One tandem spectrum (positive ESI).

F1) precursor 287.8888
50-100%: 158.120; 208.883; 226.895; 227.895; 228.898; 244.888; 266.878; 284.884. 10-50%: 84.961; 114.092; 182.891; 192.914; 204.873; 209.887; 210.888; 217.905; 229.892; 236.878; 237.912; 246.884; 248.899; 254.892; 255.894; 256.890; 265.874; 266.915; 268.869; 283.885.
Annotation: Likely inorganic or metal-containing ion. RT 672 s.

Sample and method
Organism or sample type: Homo sapiens
Instrument: Q Exactive
Study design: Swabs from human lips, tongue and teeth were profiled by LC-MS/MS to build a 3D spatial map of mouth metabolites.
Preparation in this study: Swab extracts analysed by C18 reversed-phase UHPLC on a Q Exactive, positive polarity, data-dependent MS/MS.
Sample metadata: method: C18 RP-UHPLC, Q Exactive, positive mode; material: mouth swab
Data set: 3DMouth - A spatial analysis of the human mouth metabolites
Tags: Human, Swab, Mouth, Teeth
